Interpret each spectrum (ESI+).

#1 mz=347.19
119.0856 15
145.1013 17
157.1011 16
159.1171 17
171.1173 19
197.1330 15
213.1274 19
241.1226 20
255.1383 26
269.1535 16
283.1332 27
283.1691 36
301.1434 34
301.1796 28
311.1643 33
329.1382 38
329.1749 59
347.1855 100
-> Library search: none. Formula: undetermined. Fragments with one fitting formula: 171.1173 C13H15+, 159.1171 C12H15+, 157.1011 C12H13+, 145.1013 C11H13+, 119.0856 C9H11+. It comes off at 6.4 min.

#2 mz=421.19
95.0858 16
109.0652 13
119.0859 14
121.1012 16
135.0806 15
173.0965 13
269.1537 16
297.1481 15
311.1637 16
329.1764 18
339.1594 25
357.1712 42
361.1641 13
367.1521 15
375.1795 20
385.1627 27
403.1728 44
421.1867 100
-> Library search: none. Formula: undetermined. Fragments with one fitting formula: 135.0806 C9H11O+, 121.1012 C9H13+, 119.0859 C9H11+, 109.0652 C7H9O+, 95.0858 C7H11+. It comes off at 6.4 min.

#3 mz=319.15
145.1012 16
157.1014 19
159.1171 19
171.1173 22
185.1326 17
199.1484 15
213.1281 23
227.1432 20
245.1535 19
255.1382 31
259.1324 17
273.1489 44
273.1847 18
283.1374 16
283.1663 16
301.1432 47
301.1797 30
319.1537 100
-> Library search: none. Formula: undetermined. Fragments with one fitting formula: 159.1171 C12H15+, 157.1014 C12H13+, 145.1012 C11H13+. It comes off at 6.5 min.

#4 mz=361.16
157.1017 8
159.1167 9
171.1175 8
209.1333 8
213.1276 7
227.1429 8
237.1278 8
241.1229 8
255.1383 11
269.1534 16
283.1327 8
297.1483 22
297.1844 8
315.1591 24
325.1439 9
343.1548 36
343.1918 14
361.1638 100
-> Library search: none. Formula: undetermined. Fragments with one fitting formula: 171.1175 C13H15+, 159.1167 C12H15+, 157.1017 C12H13+. It comes off at 6.5 min.

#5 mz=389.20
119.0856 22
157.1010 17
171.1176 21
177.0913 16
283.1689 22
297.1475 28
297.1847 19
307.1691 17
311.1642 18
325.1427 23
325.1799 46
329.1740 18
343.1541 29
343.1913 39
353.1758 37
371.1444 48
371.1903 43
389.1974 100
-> Reads as metal adduct ion. Estimated probability 0.61. It comes off at 6.5 min.

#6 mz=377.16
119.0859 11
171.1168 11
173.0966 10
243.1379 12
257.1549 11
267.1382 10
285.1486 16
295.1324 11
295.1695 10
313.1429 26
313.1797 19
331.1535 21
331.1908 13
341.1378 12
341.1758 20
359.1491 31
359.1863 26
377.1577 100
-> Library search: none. Formula: undetermined. Fragments with one fitting formula: 171.1168 C13H15+, 119.0859 C9H11+. It comes off at 6.5 min.

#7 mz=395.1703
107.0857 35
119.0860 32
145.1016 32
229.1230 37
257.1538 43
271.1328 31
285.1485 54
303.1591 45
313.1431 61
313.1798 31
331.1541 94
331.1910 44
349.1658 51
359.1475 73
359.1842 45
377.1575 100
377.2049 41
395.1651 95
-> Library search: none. Formula: undetermined. Fragments with one fitting formula: 145.1016 C11H13+, 119.0860 C9H11+, 107.0857 C8H11+. It comes off at 6.5 min.

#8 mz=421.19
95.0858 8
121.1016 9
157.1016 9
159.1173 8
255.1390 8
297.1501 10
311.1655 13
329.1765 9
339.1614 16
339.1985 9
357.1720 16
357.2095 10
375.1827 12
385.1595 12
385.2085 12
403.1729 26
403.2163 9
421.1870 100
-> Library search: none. Formula: undetermined. Fragments with one fitting formula: 159.1173 C12H15+, 157.1016 C12H13+, 121.1016 C9H13+, 95.0858 C7H11+. It comes off at 6.5 min.

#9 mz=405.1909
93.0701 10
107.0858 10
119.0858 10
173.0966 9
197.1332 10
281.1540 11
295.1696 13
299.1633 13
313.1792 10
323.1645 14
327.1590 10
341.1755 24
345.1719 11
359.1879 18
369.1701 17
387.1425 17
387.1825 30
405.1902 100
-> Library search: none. Formula: undetermined. Fragments with one fitting formula: 119.0858 C9H11+, 107.0858 C8H11+, 93.0701 C7H9+. It comes off at 6.5 min.

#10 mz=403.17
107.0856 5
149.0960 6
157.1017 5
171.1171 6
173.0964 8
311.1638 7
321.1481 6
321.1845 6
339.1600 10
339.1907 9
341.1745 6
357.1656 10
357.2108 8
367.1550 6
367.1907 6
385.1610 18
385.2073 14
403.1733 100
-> Reads as calcium adduct ion (CaC17H33NO5S+). Estimated probability 0.51. It comes off at 6.6 min.

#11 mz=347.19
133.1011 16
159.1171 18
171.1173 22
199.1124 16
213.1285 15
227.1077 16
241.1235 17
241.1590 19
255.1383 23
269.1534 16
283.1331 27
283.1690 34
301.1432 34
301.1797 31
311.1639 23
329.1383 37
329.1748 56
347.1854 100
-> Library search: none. Formula: undetermined. Fragments with one fitting formula: 171.1173 C13H15+, 159.1171 C12H15+, 133.1011 C10H13+. It comes off at 6.6 min.

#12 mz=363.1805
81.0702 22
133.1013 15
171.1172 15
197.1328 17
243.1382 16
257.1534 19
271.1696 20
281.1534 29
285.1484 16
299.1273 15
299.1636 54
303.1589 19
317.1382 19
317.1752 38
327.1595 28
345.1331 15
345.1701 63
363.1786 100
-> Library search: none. Formula: undetermined. Fragments with one fitting formula: 171.1172 C13H15+, 133.1013 C10H13+, 81.0702 C6H9+. It comes off at 6.6 min.

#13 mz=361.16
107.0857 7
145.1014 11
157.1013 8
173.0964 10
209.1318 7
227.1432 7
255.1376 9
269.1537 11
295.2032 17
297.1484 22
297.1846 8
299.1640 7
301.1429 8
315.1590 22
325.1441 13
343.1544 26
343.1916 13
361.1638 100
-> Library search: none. Formula: undetermined. Fragments with one fitting formula: 157.1013 C12H13+, 145.1014 C11H13+, 107.0857 C8H11+. It comes off at 6.6 min.

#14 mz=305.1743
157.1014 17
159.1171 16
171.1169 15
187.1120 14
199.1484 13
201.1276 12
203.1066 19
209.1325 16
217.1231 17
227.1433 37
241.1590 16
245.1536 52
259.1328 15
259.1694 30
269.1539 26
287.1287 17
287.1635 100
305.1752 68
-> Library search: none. Formula: undetermined. Fragments with one fitting formula: 171.1169 C13H15+, 159.1171 C12H15+, 157.1014 C12H13+. It comes off at 6.6 min.

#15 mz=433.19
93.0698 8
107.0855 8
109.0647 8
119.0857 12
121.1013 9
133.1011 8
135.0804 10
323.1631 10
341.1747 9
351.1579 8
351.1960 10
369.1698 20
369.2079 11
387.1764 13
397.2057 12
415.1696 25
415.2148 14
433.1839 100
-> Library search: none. Formula: undetermined. Fragments with one fitting formula: 135.0804 C9H11O+, 133.1011 C10H13+, 121.1013 C9H13+, 119.0857 C9H11+, 109.0647 C7H9O+, 107.0855 C8H11+, 93.0698 C7H9+. It comes off at 6.6 min.

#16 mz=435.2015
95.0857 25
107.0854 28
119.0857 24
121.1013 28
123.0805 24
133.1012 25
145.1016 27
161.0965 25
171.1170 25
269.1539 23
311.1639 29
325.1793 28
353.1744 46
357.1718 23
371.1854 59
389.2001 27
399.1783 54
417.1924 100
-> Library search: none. Formula: undetermined. Fragments with one fitting formula: 171.1170 C13H15+, 145.1016 C11H13+, 133.1012 C10H13+, 123.0805 C8H11O+, 121.1013 C9H13+, 119.0857 C9H11+, 107.0854 C8H11+, 95.0857 C7H11+. It comes off at 6.6 min.

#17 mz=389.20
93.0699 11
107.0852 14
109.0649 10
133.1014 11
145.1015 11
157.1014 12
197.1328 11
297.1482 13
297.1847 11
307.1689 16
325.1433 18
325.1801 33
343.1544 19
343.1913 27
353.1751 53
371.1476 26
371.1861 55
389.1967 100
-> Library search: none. Formula: undetermined. Fragments with one fitting formula: 157.1014 C12H13+, 145.1015 C11H13+, 133.1014 C10H13+, 109.0649 C7H9O+, 107.0852 C8H11+, 93.0699 C7H9+. It comes off at 6.6 min.

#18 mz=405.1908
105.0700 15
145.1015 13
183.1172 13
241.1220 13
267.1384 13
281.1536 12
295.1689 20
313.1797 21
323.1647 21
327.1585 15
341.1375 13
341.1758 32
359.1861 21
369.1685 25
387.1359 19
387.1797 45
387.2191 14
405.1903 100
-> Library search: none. Formula: undetermined. Fragments with one fitting formula: 145.1015 C11H13+, 105.0700 C8H9+. It comes off at 6.6 min.

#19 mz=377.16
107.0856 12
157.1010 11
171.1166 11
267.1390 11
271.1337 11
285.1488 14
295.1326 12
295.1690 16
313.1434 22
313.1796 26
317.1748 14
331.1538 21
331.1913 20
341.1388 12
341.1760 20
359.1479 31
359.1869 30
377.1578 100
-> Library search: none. Formula: undetermined. Fragments with one fitting formula: 171.1166 C13H15+, 157.1010 C12H13+, 107.0856 C8H11+. It comes off at 6.7 min.

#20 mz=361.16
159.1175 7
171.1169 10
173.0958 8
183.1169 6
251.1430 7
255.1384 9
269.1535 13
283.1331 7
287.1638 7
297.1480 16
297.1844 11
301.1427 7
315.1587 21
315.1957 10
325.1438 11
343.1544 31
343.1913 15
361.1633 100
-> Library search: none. Formula: undetermined. Fragments with one fitting formula: 171.1169 C13H15+, 159.1175 C12H15+. It comes off at 6.7 min.

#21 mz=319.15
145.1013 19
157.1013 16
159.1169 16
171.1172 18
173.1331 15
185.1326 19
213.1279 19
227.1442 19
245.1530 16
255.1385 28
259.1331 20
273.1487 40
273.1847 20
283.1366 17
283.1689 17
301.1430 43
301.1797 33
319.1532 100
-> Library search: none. Formula: undetermined. Fragments with one fitting formula: 173.1331 C13H17+, 159.1169 C12H15+, 157.1013 C12H13+, 145.1013 C11H13+. It comes off at 6.7 min.

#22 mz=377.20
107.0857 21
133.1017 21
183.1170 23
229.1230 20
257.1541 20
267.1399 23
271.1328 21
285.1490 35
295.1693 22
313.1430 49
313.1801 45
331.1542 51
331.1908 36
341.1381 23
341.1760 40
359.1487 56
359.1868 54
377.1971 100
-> Reads as calcium adduct ion (CaC17H36NO3Cl+). Estimated probability 0.52. It comes off at 6.7 min.

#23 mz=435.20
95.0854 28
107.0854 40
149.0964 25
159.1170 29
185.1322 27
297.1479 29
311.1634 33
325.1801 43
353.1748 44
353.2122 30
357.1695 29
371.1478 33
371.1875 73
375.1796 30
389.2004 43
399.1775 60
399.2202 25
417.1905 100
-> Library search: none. Formula: undetermined. Fragments with one fitting formula: 159.1170 C12H15+, 149.0964 C10H13O+, 107.0854 C8H11+, 95.0854 C7H11+. It comes off at 6.7 min.

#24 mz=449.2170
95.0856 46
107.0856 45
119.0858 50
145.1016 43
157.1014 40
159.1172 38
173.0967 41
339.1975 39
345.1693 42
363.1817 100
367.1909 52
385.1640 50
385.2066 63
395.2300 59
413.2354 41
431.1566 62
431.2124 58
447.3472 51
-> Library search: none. Formula: undetermined. Fragments with one fitting formula: 159.1172 C12H15+, 157.1014 C12H13+, 145.1016 C11H13+, 119.0858 C9H11+, 107.0856 C8H11+, 95.0856 C7H11+. It comes off at 6.7 min.

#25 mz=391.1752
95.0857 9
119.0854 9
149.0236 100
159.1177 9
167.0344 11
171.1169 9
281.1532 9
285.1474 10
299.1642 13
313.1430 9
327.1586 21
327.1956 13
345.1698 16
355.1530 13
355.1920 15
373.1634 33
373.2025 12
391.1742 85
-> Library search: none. Formula: undetermined. Fragments with one fitting formula: 171.1169 C13H15+, 119.0854 C9H11+, 95.0857 C7H11+. It comes off at 6.7 min.

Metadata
Source given for the study: environmental samples
Mass spectrometer: Q Exactive
Preparation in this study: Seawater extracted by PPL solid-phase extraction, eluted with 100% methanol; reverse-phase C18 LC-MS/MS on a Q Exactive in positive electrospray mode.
Material: seawater dissolved organic matter
Method: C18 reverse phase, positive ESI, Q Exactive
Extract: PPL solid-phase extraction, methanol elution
Latitude and longitude as deposited: 34.85 N, 121.46 W
Study: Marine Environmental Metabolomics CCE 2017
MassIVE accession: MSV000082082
